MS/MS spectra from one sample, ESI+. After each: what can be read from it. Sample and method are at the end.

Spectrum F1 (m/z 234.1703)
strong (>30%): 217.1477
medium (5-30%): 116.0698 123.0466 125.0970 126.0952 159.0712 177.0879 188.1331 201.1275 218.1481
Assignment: Ion formula probably C11H24NO4+. Some main peaks are unassigned, so the spectrum may be mixed. tR 268 s.

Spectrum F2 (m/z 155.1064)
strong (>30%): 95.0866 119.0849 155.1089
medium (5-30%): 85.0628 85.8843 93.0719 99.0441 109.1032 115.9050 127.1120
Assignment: Neutral losses: CO to 127.1120, 2 H2O to 119.0849, C4H8 to 99.0441. Small ions: 127.1120 C8H15O+, 99.0441 C5H7O2+. Formula: undetermined. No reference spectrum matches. tR 233 s.

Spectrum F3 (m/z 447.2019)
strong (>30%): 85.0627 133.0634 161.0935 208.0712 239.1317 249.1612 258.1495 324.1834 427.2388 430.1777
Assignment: The ion is C24H31O8+. A better scan would help confirm this. Some main peaks are unassigned, so the spectrum may be mixed. tR 274 s.

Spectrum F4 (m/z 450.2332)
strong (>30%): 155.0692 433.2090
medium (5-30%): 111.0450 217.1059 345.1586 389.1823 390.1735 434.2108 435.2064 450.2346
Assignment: The ion is C20H36NO10+. A better scan would help confirm this. tR 249 s.

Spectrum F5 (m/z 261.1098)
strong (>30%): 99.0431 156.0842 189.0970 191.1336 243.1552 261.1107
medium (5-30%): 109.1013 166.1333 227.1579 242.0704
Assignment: Ion formula probably C13H18NaO4+. A better scan would help confirm this. Some main peaks are unassigned, so the spectrum may be mixed. tR 245 s.

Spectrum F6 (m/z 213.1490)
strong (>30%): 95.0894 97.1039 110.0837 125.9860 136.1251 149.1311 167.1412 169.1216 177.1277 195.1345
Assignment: The ion is C12H21O3+. Some main peaks are unassigned, so the spectrum may be mixed. tR 258 s.

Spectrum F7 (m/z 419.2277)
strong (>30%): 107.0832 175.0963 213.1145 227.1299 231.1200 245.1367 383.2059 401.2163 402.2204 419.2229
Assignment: Ion formula probably C20H35O9+. A better scan would help confirm this. tR 255 s.

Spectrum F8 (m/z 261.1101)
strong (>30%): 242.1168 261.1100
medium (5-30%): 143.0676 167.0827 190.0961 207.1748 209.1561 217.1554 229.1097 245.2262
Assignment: Ion formula probably C13H18NaO4+. A better scan would help confirm this. Some main peaks are unassigned, so the spectrum may be mixed. tR 260 s.

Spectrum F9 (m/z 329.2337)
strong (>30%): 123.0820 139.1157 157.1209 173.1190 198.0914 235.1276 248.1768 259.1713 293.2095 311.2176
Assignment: Ion formula probably C18H33O5+. A better scan would help confirm this. Some main peaks are unassigned, so the spectrum may be mixed. tR 277 s.

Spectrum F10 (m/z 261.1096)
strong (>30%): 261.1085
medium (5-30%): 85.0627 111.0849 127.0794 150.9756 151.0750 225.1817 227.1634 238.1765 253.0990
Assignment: Ion formula probably C13H18NaO4+. A better scan would help confirm this. tR 251 s.

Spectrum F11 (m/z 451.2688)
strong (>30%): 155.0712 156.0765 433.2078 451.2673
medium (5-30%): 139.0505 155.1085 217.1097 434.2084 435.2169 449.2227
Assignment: Small ions: 156.0765 C6H10N3O2+, 139.0505 C6H7N2O2+. Formula: undetermined. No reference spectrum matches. tR 245 s.

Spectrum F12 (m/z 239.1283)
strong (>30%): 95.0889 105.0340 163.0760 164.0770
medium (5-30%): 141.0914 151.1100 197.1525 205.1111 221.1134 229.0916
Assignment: Ion formula probably C13H19O4+. Some main peaks are unassigned, so the spectrum may be mixed. tR 245 s.

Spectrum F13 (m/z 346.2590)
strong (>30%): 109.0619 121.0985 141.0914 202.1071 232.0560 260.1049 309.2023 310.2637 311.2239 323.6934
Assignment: Ion formula probably C18H36NO5+. A better scan would help confirm this. Some main peaks are unassigned, so the spectrum may be mixed. tR 235 s.

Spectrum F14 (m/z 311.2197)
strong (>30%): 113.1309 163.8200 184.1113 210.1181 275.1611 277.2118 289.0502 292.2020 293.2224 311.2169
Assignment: Formula: undetermined. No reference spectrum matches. tR 271 s.

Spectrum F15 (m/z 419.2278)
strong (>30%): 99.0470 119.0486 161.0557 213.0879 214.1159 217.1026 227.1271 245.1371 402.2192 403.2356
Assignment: Ion formula probably C20H35O9+. A better scan would help confirm this. Some main peaks are unassigned, so the spectrum may be mixed. tR 253 s.

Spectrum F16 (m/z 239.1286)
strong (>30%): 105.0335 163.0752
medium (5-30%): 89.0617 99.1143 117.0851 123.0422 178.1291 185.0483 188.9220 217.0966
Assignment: Ion C13H19O4+, likely [M+H]+ of C13H18O4; structure open. Likely class: Benzene and substituted derivatives. A better scan would help confirm this. tR 251 s.
Annotated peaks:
- 163.0752: C10H11O2+
- 105.0335: C7H5O+
Ranked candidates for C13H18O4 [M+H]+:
- 1-(2-hydroxypropoxy)propan-2-yl benzoate, CC(O)COCC(C)OC(=O)c1ccccc1: 30%
- 3-(3-hydroxypropoxy)propyl benzoate, O=C(OCCCOCCCO)c1ccccc1: 11%
- 2-(2-hydroxypropoxy)propyl benzoate, CC(O)COC(C)COC(=O)c1ccccc1: 5%
- 1-(1-hydroxypropan-2-yloxy)propan-2-yl benzoate, CC(CO)OCC(C)OC(=O)c1ccccc1: 5%
- 2-(1-hydroxypropan-2-yloxy)propyl benzoate, CC(CO)OC(C)COC(=O)c1ccccc1: 3%
- none of these: 46%

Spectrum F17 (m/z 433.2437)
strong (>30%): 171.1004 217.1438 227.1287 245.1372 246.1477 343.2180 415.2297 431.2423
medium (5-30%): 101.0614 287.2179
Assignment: Ion formula probably C21H37O9+. tR 266 s.

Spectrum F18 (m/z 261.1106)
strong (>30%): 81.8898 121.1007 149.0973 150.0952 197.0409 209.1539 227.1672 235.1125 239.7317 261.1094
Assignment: Ion formula probably C13H18NaO4+. A better scan would help confirm this. Some main peaks are unassigned, so the spectrum may be mixed. tR 238 s.

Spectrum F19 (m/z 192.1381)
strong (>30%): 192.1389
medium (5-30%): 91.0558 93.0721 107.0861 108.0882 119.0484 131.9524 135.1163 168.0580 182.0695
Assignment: The ion is C12H18NO+. tR 260 s.

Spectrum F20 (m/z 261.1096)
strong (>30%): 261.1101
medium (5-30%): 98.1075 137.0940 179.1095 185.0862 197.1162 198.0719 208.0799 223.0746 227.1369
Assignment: Ion formula probably C13H18NaO4+. A better scan would help confirm this. tR 248 s.

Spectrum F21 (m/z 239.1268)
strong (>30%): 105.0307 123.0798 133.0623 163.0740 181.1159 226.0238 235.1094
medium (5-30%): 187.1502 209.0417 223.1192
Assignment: Ion formula probably C13H19O4+. A better scan would help confirm this. tR 243 s.

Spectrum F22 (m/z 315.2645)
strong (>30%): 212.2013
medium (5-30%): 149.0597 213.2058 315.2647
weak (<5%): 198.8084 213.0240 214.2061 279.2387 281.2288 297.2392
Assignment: Ranked ion formulas (unconfirmed): C17H35N2O3+ (28% of fragment height). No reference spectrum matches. tR 248 s.

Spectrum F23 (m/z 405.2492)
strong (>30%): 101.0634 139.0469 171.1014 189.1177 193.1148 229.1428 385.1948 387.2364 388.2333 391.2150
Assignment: Ion formula probably C20H37O8+. Some main peaks are unassigned, so the spectrum may be mixed. tR 257 s.

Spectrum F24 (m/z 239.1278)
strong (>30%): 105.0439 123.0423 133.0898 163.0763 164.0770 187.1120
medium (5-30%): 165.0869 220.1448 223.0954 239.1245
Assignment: The ion is C13H19O4+. A better scan would help confirm this. Some main peaks are unassigned, so the spectrum may be mixed. tR 244 s.

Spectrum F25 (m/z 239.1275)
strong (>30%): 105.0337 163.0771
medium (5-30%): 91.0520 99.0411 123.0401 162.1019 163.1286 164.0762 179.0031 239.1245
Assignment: The ion is C13H19O4+. A better scan would help confirm this. Some main peaks are unassigned, so the spectrum may be mixed. tR 248 s.

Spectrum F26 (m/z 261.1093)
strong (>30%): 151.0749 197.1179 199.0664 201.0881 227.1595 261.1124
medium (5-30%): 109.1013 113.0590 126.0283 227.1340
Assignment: Neutral losses: C2H4O2 to 201.0881. Small ions: 109.1013 C8H13+. Formula: undetermined. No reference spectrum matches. tR 252 s.

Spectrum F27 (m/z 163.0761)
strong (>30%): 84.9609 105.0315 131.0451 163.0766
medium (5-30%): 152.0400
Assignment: Ion formula probably C10H11O2+. A better scan would help confirm this. tR 251 s.

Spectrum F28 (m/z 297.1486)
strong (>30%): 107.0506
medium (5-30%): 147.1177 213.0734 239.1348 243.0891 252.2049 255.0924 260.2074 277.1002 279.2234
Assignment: The ion is C19H21O3+. A better scan would help confirm this. Some main peaks are unassigned, so the spectrum may be mixed. tR 272 s.

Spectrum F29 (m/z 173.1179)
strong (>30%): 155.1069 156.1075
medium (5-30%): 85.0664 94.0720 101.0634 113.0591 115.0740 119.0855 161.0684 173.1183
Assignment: Ion formula probably C9H17O3+. A better scan would help confirm this. tR 233 s.

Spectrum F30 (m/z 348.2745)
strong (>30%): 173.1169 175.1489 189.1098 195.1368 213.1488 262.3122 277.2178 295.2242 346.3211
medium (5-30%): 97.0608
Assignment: Ion formula probably C18H38NO5+. tR 256 s.

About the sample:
Source: Homo sapiens
MS platform: maXis
Method: C18 reverse phase, ESI positive, maXis
Clinical group: healthy
Extract: ethanol-water (1:1)
Material: skin swab
Dataset: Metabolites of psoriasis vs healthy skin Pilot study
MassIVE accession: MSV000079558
